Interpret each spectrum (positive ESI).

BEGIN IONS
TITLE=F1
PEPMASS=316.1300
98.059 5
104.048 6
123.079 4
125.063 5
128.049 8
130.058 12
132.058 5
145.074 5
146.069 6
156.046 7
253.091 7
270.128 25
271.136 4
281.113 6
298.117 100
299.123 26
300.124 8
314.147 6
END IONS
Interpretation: Ion formula probably C16H18N3O4+. (p = 0.63). Observed at 397 s.
Peak formulas, by exact mass: 98.059 C5H8NO+ | 104.048 C7H6N+ | 123.079 C8H11O+ | 128.049 C9H6N+ | 298.117 C16H16N3O3+ loss of H2O

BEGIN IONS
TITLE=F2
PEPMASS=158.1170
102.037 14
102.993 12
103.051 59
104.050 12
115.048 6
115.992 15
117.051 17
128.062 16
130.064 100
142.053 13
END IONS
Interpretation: Ion formula probably C8H16NO2+. A better scan would help confirm this. Some main peaks are unassigned, so the spectrum may be mixed. Observed at 398 s.

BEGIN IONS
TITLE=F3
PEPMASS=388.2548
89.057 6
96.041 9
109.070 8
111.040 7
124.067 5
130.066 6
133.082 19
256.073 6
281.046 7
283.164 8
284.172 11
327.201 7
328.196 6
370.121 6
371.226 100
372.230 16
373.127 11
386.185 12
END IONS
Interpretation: Likely Octaethylene glycol, OCCOCCOCCOCCOCCOCCOCCOCCO (C16H34O9, [M+NH4]+). Likely class: Organooxygen compounds. A better scan would help confirm this. (p = 0.80). Observed at 401 s.
Peak formulas, by exact mass: 327.201 C14H31O8+ from *OCCOCCOCCOCCOCCOCCOCCO | 328.196 C13H30NO8+ loss of C3H8O | 371.226 C16H35O9+ loss of NH3
Chance of each structure for C16H34O9 [M+NH4]+: 0.80 Octaethylene glycol, OCCOCCOCCOCCOCCOCCOCCOCCO | 0.20 none of these

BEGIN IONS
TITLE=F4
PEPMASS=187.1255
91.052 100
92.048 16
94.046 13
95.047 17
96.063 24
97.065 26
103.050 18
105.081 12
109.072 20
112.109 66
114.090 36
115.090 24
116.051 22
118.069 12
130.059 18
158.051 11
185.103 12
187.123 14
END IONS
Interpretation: Ion formula probably C12H15N2+. The call may need more than this one scan. Some main peaks are unassigned, so the spectrum may be mixed. Observed at 405 s.

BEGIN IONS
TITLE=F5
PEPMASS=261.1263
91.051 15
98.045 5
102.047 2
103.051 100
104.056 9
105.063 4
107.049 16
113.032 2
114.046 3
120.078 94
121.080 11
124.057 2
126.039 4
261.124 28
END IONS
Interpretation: Ion formula probably C14H17N2O3+. (p = 0.79). Observed at 405 s.
Peak formulas, by exact mass: 91.051 C2H7N2O2+ | 107.049 C7H7O+ | 261.124 C14H17N2O3+ (precursor)

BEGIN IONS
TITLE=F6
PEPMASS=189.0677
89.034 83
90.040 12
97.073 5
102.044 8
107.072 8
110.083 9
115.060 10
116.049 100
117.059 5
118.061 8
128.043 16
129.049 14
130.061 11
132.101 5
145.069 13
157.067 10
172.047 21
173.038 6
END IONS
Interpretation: Ion formula probably C10H9N2O2+. (p = 0.58). Observed at 411 s.
Peak formulas, by exact mass: 89.034 C2H5N2O2+ | 116.049 C8H6N+ loss of C2H3NO2

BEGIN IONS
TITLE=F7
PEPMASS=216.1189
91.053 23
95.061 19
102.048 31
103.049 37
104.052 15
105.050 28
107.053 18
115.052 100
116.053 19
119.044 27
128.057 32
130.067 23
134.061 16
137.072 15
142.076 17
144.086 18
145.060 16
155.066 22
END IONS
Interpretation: Formula: undetermined. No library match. Observed at 413 s.

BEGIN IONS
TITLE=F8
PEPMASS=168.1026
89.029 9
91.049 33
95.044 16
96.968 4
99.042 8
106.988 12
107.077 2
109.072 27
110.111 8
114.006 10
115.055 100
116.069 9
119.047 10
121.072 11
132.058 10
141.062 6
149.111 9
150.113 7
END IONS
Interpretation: Composition C9H14NO2+; not identified further. Some main peaks are unassigned, so the spectrum may be mixed. Observed at 414 s.

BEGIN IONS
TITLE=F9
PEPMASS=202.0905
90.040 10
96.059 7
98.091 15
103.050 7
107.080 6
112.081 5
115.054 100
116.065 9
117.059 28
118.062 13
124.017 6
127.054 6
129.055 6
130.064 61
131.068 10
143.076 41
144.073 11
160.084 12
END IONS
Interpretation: Likely formula C9H15NO2S ([M+H]+, ion C9H16NO2S+). (p = 0.72). Observed at 415 s.
Peak formulas, by exact mass: 115.054 C9H7+ loss of H9NO2S | 130.064 C9H8N+ loss of H8O2S

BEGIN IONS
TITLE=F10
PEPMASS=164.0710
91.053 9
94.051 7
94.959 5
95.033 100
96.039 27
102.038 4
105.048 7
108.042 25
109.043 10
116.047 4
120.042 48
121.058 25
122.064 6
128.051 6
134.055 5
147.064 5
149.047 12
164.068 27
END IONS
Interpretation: Likely formula C9H9NO2 ([M+H]+, ion C9H10NO2+). Some main peaks are unassigned, so the spectrum may be mixed. Observed at 417 s.

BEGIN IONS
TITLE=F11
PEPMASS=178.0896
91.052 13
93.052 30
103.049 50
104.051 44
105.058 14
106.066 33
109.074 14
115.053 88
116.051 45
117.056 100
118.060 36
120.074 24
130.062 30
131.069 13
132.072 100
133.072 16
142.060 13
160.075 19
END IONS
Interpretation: Formula: undetermined. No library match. Observed at 424 s.

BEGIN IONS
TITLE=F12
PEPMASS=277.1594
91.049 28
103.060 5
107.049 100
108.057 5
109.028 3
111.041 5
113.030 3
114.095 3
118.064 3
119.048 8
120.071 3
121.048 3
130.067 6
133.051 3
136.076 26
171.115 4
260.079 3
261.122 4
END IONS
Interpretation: Ranked ion formulas (unconfirmed): C12H25N2O3S+ 0.45. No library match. Observed at 425 s.

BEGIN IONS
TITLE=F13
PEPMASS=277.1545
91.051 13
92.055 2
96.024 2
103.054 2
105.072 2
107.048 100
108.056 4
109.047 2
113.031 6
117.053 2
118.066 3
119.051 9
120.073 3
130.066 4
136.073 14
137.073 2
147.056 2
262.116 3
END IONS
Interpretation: [M+H]+ of C15H20N2O3; probably Cyclo(Tyr-Leu), CC(C)CC1NC(=O)C(Cc2ccc(O)cc2)NC1=O or a near isomer. Likely class: Carboxylic acids and derivatives. A better scan would help confirm this. (p = 0.74). Observed at 426 s.
Peak formulas, by exact mass: 107.048 C7H7O+
Chance of each structure for C15H20N2O3 [M+H]+: 0.74 Cyclo(Tyr-Leu), CC(C)CC1NC(=O)C(Cc2ccc(O)cc2)NC1=O | 0.12 CCC(C)C1NC(=O)C(Cc2ccc(O)cc2)NC1=O | 0.14 none of these

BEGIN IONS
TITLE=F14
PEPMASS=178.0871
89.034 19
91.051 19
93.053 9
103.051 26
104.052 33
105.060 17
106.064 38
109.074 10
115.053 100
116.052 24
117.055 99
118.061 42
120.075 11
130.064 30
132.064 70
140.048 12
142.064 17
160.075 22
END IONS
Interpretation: Likely formula C10H11NO2 ([M+H]+, ion C10H12NO2+). Some main peaks are unassigned, so the spectrum may be mixed. Observed at 426 s.

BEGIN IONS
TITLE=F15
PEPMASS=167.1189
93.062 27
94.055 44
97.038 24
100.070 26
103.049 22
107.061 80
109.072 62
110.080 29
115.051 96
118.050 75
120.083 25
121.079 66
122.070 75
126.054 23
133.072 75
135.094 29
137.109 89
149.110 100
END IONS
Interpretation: Likely formula C9H14N2O ([M+H]+, ion C9H15N2O+). Some main peaks are unassigned, so the spectrum may be mixed. Observed at 427 s.

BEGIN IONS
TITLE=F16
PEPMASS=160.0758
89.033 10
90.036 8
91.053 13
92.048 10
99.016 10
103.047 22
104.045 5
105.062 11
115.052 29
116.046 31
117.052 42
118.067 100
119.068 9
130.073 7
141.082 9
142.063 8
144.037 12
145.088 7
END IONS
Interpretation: Composition C10H10NO+; not identified further. Some main peaks are unassigned, so the spectrum may be mixed. Observed at 429 s.

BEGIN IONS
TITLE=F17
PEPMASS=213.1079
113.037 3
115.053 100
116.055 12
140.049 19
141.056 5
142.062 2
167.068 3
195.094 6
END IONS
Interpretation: Ranked ion formulas (unconfirmed): C10H17N2OS+ 0.51. Top candidate: [M+H]+ of C10H16N2OS. Assuming C10H17N2OS+: fragment formulas: 195.094 C10H15N2S+, 115.053 C9H7+. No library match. Observed at 430 s.

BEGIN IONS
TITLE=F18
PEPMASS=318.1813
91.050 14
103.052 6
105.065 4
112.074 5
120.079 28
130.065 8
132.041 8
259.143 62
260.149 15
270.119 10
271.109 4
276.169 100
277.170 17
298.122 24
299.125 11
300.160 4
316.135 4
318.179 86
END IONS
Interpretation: Likely formula C17H23N3O3 ([M+H]+, ion C17H24N3O3+). (p = 0.89). Observed at 432 s.
Peak formulas, by exact mass: 91.050 C2H7N2O2+ | 130.065 C9H8N+ | 259.143 C15H19N2O2+ loss of C2H5NO | 276.169 C15H22N3O2+ loss of C2H2O | 318.179 C17H24N3O3+ (precursor)
Chance of each structure for C17H23N3O3 [M+H]+: 0.17 CC(=O)NCCCCC1NC(=O)C(Cc2ccccc2)NC1=O (in silico) | 0.83 none of these

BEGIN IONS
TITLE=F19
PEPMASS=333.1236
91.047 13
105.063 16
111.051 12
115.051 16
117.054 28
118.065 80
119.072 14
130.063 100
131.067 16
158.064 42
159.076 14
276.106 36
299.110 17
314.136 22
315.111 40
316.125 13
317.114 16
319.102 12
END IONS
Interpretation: Mass differences fit H2O to 315.111. By mass alone: 118.065 C8H8N+, 117.054 C5H9O3+. Formula: undetermined. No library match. Observed at 434 s.

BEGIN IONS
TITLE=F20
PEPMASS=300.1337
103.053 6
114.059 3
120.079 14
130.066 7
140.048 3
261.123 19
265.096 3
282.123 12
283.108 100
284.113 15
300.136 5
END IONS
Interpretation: Ion formula probably C16H18N3O3+. A better scan would help confirm this. (p = 0.69). Observed at 435 s.
Peak formulas, by exact mass: 103.053 C8H7+ | 120.079 C8H10N+ | 261.123 C14H17N2O3+ loss of C2HN | 282.123 C16H16N3O2+ loss of H2O | 283.108 C16H15N2O3+ loss of NH3 | 300.136 C16H18N3O3+ (precursor)
Chance of each structure for C16H17N3O3 [M+H]+: 0.30 O=C1C2CC3(O)c4ccccc4NC3N2C(=O)C2CCCN12 | 0.70 none of these

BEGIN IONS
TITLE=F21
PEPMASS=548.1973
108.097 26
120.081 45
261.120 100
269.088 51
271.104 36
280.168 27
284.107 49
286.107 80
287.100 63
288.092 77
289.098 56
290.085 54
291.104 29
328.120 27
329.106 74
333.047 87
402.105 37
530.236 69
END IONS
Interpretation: By mass alone: 120.081 C8H10N+. Possible markers: 120.081 (phenylalanine immonium). Ranked ion formulas (unconfirmed): C27H34NO9S+ 0.12. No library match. Observed at 436 s.

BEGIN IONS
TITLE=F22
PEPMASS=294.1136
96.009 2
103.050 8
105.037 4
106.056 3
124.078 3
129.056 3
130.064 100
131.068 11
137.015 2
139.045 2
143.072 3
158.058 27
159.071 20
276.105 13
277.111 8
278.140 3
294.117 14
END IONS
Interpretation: Likely formula C18H15NO3 ([M+H]+, ion C18H16NO3+). (p = 0.89). Observed at 443 s.
Peak formulas, by exact mass: 130.064 C9H8N+

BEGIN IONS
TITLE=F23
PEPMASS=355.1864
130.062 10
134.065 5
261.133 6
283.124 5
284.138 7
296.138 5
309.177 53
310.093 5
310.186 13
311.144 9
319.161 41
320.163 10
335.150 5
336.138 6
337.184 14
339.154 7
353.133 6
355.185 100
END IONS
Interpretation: Mass differences fit 2 H2O to 319.161, CH2O2 to 309.177. Formula: undetermined. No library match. Observed at 445 s.

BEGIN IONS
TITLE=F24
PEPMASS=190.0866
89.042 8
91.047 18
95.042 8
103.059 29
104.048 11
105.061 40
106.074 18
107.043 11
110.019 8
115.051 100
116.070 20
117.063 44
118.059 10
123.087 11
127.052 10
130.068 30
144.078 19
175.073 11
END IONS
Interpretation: Ion formula probably C11H12NO2+. Some main peaks are unassigned, so the spectrum may be mixed. Observed at 446 s.

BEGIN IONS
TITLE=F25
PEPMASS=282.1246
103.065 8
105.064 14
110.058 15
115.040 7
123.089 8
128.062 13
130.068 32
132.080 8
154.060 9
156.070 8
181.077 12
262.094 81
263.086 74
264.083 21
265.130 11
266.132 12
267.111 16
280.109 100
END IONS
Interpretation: Likely formula C16H15N3O2 ([M+H]+, ion C16H16N3O2+). Observed at 448 s.

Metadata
Source: Bacteria (unidentified marine isolate)
Mass spectrometer: micrOTOF-Q II
Preparation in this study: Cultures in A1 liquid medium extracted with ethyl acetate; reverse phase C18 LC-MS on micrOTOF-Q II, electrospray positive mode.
Sample: method: C18 reverse phase, ESI positive, micrOTOF-Q II; insecticidal activity class: C; medium: A1 liquid medium; extract: ethyl acetate; material: bacterial culture extract
Dataset: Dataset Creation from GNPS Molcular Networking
Keywords: Marine, Bacteria
